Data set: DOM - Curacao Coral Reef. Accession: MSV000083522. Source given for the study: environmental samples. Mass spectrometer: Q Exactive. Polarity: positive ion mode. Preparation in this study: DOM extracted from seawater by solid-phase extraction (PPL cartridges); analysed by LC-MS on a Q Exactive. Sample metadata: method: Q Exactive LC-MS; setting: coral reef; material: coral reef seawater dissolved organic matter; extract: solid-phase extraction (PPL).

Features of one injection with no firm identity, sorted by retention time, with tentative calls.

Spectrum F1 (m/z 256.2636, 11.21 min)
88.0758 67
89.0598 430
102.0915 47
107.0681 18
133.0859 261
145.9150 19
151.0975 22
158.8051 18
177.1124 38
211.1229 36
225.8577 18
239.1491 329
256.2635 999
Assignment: Composition C16H34NO+; not identified further. A better scan would help confirm this.

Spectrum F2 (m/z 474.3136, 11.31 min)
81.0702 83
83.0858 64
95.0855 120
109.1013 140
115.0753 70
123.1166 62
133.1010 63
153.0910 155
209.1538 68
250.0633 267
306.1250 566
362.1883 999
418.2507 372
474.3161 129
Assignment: Best ion formula, uncertain: C28H45NO3P+.
Ranked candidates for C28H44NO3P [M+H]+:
0.18 CC(C)(C)c1ccc(OP(N)(=O)Oc2ccc(C(C)(C)C)cc2C(C)(C)C)c(C(C)(C)C)c1 (in silico)
0.82 other
Fragment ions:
81.0702 C6H9+
83.0858 C6H11+
95.0855 C7H11+
109.1013 C8H13+
123.1166 C9H15+
133.1010 C10H13+
250.0633 C12H13NO3P+
306.1250 C16H21NO3P+
362.1883 C20H29NO3P+
418.2507 C24H37NO3P+ (C4H8 lost)
474.3161 C28H45NO3P+ precursor

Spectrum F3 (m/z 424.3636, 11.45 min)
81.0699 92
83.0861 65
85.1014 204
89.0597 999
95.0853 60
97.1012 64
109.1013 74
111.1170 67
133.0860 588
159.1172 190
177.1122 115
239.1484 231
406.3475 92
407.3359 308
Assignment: [M+NH4]+ of C22H46O6; probably Laureth-5, CCCCCCCCCCCCOCCOCCOCCOCCOCCO or a near isomer. Likely class: Organooxygen compounds.
Ranked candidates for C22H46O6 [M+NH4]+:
0.78 Laureth-5, CCCCCCCCCCCCOCCOCCOCCOCCOCCO
0.22 other
Fragment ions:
81.0699 C6H9+
83.0861 C6H11+
85.1014 C6H13+
95.0853 C7H11+
97.1012 C7H13+
109.1013 C8H13+
111.1170 C8H15+
159.1172 C12H15+
239.1484 C10H23O6+
407.3359 C22H47O6+ (NH3 lost)

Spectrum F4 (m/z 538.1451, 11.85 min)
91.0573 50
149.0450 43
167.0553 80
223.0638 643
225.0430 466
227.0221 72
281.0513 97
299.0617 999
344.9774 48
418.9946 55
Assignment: Reads as siloxane background ion.

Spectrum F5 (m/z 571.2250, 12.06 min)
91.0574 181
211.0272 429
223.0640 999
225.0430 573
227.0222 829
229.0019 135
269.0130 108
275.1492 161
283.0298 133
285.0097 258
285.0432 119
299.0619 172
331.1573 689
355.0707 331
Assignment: Reads as siloxane background ion.

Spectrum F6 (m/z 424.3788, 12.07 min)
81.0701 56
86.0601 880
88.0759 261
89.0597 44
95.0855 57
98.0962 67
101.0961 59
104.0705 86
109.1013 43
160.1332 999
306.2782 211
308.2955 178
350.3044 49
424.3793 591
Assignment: Ion C26H50NO3+, likely [M+H]+ of C26H49NO3; structure open.
Fragment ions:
81.0701 C6H9+
86.0601 C4H8NO+
88.0759 C4H10NO+
95.0855 C7H11+
98.0962 C6H12N+
101.0961 C6H13O+
104.0705 C4H10NO2+
109.1013 C8H13+
160.1332 C8H18NO2+
306.2782 C20H36NO+
308.2955 C20H38NO+
350.3044 C22H40NO2+ (C4H10O lost)
424.3793 C26H50NO3+ precursor

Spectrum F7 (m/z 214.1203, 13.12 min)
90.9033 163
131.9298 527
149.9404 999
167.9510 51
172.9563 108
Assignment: Composition C12H17NNaO+; not identified further. This ion alone may not settle the call. Much of the strong signal is not assigned to this ion.

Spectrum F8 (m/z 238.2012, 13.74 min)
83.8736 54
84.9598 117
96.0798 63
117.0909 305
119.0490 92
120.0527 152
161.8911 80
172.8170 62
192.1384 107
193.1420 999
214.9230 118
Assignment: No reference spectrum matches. No confident formula. Neutral losses: C2H7N to 193.1420.
